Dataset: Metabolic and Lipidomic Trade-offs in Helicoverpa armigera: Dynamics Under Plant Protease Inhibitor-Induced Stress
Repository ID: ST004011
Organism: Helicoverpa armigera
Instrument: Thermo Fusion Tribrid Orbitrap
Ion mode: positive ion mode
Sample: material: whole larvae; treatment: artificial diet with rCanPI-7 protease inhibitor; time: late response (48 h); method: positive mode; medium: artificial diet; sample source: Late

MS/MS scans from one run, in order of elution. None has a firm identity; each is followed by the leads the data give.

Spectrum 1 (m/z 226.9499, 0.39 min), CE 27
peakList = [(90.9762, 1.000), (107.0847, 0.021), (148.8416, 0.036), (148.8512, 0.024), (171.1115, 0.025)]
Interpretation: Reads as salt cluster ion (C3HO4F3Na3+).

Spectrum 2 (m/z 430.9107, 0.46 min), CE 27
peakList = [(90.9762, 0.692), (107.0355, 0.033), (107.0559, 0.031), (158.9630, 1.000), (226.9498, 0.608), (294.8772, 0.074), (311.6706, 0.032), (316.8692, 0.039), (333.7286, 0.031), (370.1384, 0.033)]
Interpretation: Reads as inorganic or metal-containing ion.

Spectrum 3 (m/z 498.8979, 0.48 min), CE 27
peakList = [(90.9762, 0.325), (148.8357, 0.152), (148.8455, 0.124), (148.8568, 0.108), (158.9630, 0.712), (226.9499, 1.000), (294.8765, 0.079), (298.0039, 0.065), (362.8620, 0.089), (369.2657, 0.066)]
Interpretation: Reads as inorganic or metal-containing ion.

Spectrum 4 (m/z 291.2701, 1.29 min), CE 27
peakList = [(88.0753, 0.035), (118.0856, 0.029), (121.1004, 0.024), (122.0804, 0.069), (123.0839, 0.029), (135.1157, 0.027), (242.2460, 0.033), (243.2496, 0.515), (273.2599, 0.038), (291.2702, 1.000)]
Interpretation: Fragments with one fitting formula: 88.0753 C4H10NO+.

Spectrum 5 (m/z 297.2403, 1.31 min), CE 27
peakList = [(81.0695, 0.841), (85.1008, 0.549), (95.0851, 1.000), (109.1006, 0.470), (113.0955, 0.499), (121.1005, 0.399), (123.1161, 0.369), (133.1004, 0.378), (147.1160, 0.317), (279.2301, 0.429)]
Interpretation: Tentative formulas, best first: C16H34NaO3+ (score 0.15, explains 83%). Fragments with one fitting formula: 123.1161 C9H15+, 121.1005 C9H13+, 113.0955 C7H13O+, 109.1006 C8H13+, 95.0851 C7H11+, 85.1008 C6H13+, 81.0695 C6H9+.

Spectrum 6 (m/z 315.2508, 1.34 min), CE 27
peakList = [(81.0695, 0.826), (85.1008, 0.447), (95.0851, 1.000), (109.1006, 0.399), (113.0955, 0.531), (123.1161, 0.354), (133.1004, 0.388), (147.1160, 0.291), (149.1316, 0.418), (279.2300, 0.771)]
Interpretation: Fragments with one fitting formula: 123.1161 C9H15+, 113.0955 C7H13O+, 109.1006 C8H13+, 95.0851 C7H11+, 85.1008 C6H13+, 81.0695 C6H9+.

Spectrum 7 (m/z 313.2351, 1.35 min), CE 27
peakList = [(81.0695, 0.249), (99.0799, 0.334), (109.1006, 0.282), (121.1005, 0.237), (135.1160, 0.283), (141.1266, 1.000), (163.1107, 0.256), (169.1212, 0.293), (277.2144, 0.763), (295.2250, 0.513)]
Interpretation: Fragments with one fitting formula: 169.1212 C10H17O2+, 141.1266 C9H17O+, 135.1160 C10H15+, 121.1005 C9H13+, 109.1006 C8H13+, 99.0799 C6H11O+, 81.0695 C6H9+.

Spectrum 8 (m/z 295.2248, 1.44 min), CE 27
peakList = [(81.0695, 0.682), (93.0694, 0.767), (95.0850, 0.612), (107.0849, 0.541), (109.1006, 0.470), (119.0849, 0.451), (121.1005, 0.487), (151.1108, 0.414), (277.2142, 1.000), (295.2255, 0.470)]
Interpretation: Ion formula probably C18H31O3+.
Assigned peaks: m/z 295.2255 C18H31O3+ (precursor); m/z 277.2142 C18H29O2+ (loss of H2O); m/z 151.1108 C10H15O+; m/z 121.1005 C9H13+; m/z 119.0849 C9H11+; m/z 109.1006 C8H13+; m/z 107.0849 C8H11+; m/z 95.0850 C7H11+; m/z 93.0694 C7H9+; m/z 81.0695 C6H9+

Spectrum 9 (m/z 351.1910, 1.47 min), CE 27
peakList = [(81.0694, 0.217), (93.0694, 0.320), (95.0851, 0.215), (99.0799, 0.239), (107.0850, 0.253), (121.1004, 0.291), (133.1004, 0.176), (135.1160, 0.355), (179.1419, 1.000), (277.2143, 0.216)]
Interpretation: Tentative formulas, best first: C18H27N2O5+ (score 0.41, explains 91%). Fragments with one fitting formula: 135.1160 C10H15+, 133.1004 C10H13+, 121.1004 C9H13+, 107.0850 C8H11+, 99.0799 C6H11O+, 95.0851 C7H11+, 93.0694 C7H9+, 81.0694 C6H9+.

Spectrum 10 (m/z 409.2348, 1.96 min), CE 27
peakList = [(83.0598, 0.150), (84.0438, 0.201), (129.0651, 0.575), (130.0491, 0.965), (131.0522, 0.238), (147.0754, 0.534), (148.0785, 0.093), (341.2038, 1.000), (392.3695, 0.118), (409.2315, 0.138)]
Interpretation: Ion formula probably C21H38KO5+. This ion alone may not settle the call. Some main peaks are unassigned, so the spectrum may be mixed.

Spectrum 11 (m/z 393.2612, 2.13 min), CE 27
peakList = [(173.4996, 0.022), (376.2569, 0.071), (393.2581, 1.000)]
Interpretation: Tentatively the lipid MG 18:2;O (C21H38O5, [M+Na]+). This ion alone may not settle the call.

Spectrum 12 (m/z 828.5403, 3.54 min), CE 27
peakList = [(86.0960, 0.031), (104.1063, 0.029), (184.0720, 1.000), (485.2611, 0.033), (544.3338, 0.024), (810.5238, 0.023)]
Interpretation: Probably PC 36:5;O3, C44H78NO11P, as [M+H]+.
Assigned peaks: m/z 184.0720 C5H15NO4P+

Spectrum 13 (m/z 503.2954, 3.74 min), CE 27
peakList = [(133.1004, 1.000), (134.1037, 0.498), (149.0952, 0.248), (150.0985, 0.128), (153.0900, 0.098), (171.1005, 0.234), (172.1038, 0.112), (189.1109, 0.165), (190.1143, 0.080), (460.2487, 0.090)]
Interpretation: Probably LPE 18:1, C23H46NO7P, as [M+Na]+. What was isolated is the M+1 isotope of that ion. The spectrum may be mixed.

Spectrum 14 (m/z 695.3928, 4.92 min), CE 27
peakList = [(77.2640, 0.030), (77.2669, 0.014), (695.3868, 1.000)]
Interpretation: Ion formula C39H60KO8+; adduct and structure open. This ion alone may not settle the call.

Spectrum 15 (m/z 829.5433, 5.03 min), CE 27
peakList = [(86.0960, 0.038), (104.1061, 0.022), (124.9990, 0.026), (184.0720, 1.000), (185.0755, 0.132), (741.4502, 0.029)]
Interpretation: Ion formula probably C44H79NO11P+. What was isolated is the M+1 isotope of that ion.

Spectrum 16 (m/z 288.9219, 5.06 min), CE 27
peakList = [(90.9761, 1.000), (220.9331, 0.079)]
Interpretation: Reads as inorganic or metal-containing ion.

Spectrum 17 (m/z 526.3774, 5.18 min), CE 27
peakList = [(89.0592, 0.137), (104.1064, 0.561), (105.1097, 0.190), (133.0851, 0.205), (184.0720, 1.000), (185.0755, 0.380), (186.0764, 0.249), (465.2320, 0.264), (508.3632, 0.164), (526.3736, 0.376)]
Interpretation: Ion formula probably C26H55NO7P+. What was isolated is the M+2 isotope of that ion.

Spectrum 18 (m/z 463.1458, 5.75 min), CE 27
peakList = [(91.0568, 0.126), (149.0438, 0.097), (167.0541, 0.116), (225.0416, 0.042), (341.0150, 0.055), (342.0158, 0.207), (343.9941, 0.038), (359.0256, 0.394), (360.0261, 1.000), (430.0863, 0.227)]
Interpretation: Reads as siloxane background ion. A better scan would help confirm this.

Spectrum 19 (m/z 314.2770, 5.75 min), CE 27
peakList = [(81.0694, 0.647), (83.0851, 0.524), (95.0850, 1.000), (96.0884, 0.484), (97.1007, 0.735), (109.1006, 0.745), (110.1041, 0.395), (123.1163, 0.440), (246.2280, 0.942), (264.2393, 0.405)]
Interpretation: Ion formula C19H37O3+; adduct and structure open. Class: Fatty Acyls. What was isolated is the M+1 isotope of that ion.

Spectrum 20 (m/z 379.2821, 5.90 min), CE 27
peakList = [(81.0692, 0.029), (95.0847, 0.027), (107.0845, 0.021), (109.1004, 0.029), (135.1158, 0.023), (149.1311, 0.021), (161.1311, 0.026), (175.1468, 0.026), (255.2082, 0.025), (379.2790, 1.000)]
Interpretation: Probably MG 18:1, C21H40O4, as [M+Na]+. This ion alone may not settle the call.
Assigned peaks: m/z 379.2790 C21H40NaO4+ (precursor); m/z 255.2082 C19H27+; m/z 175.1468 C13H19+; m/z 161.1311 C12H17+; m/z 149.1311 C11H17+; m/z 135.1158 C10H15+; m/z 109.1004 C8H13+; m/z 107.0845 C8H11+; m/z 95.0847 C7H11+; m/z 81.0692 C6H9+

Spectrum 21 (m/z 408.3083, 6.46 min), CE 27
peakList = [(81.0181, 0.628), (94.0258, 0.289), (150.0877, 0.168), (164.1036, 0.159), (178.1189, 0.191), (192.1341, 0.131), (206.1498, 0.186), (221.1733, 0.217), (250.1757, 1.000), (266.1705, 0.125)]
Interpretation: Unknown.

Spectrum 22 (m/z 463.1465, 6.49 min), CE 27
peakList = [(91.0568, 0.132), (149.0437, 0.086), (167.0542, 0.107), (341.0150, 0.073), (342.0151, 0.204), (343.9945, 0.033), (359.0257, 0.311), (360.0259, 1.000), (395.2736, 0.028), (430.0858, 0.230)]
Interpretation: Reads as siloxane background ion.

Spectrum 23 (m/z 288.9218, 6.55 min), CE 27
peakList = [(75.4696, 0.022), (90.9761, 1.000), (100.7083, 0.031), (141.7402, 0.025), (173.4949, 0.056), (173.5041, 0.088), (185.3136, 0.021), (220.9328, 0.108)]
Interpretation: Reads as inorganic or metal-containing ion. A better scan would help confirm this.

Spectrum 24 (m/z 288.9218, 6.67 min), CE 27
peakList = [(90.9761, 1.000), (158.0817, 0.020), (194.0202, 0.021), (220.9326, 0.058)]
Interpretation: Reads as inorganic or metal-containing ion.

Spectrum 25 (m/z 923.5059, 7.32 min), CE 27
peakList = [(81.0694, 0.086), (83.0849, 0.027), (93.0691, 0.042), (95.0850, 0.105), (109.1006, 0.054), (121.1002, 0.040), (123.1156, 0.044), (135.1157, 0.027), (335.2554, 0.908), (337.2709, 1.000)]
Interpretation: Ion C45H81O15P2+, likely [M+H]+ of C45H80O15P2; structure open. Class: Glycerophospholipids.
Assigned peaks: m/z 337.2709 C21H37O3+; m/z 335.2554 C21H35O3+; m/z 123.1156 C9H15+; m/z 109.1006 C8H13+; m/z 95.0850 C7H11+; m/z 93.0691 C7H9+; m/z 81.0694 C6H9+
Ranked candidates for C45H80O15P2 [M+H]+: CCC=CC=CC=CCCCCCCCCCC(=O)OCC(O)COP(=O)(O)OCC(O)COP(=O)(O)OCC(O)COC(=O)CCCCCCCCC=CC=CCCCCC, p=0.30; other, p=0.70

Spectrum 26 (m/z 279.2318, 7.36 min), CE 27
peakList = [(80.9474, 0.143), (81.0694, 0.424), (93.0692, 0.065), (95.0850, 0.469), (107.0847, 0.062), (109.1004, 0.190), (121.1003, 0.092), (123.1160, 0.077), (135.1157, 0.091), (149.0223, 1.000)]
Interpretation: Ion formula C18H31O2+; adduct and structure open. Some main peaks are unassigned, so the spectrum may be mixed.

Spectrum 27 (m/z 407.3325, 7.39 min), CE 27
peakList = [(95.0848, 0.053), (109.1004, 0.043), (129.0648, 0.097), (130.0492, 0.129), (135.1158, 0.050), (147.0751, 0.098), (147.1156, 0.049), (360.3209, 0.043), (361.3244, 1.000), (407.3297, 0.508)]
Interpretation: Losses from the precursor: CH2O2 to 361.3244. Fragments with one fitting formula: 147.0751 C5H11N2O3+, 135.1158 C10H15+, 130.0492 C5H8NO3+, 129.0648 C5H9N2O2+, 95.0848 C7H11+.

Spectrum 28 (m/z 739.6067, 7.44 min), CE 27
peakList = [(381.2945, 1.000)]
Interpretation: Ion formula probably C42H84NaO8+. A better scan would help confirm this.
Assigned peaks: m/z 381.2945 C21H42NaO4+

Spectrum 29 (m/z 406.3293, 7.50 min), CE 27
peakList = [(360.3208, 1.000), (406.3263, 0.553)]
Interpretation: Ion formula C23H45NNaO3+; adduct and structure open. A better scan would help confirm this.
Assigned peaks: m/z 406.3263 C23H45NNaO3+ (precursor); m/z 360.3208 C22H43NNaO+ (loss of CH2O2)
Ranked candidates for C23H45NO3 [M+Na]+: Serinolamide A, CCCCCCCCCCCCCC=CCCC(=O)N(C)C(CO)COC, p=0.09; 11-(dodecanoylamino)undecanoic acid, CCCCCCCCCCCC(=O)NCCCCCCCCCCC(=O)O, p=0.03; other, p=0.88

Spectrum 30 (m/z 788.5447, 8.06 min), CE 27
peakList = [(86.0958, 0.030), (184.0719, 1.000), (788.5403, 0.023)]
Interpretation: Probably PS 36:2, C42H78NO10P, as [M+H]+.
Assigned peaks: m/z 788.5403 C42H79NO10P+ (precursor); m/z 184.0719 C5H15NO4P+

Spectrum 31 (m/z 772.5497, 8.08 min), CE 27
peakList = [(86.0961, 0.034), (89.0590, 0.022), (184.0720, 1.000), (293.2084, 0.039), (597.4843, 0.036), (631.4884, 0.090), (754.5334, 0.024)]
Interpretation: Probably PC 34:3;O, C42H78NO9P, as [M+H]+.
Assigned peaks: m/z 631.4884 C39H67O6+; m/z 184.0720 C5H15NO4P+

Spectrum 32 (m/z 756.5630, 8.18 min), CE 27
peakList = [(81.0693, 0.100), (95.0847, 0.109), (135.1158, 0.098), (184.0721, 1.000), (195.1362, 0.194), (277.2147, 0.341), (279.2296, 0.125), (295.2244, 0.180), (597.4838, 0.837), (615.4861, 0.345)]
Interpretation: Fragments with one fitting formula: 135.1158 C10H15+, 95.0847 C7H11+, 81.0693 C6H9+.

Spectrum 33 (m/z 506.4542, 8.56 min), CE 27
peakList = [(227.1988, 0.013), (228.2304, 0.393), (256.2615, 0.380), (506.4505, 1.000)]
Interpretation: Ion formula probably C30H61NNaO3+. This ion alone may not settle the call.
Assigned peaks: m/z 506.4505 C30H61NNaO3+ (precursor); m/z 256.2615 C16H34NO+; m/z 228.2304 C14H30NO+

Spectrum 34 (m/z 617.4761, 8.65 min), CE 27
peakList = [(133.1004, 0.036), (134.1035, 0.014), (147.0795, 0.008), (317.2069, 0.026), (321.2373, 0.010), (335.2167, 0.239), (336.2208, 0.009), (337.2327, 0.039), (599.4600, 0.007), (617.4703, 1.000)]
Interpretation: Ion C36H66NaO6+, likely [M+Na]+ of C36H66O6; structure open. This ion alone may not settle the call.
Assigned peaks: m/z 617.4703 C36H66NaO6+ (precursor); m/z 337.2327 C18H34NaO4+; m/z 335.2167 C18H32NaO4+; m/z 321.2373 C18H34NaO3+; m/z 317.2069 C18H30NaO3+; m/z 133.1004 C10H13+
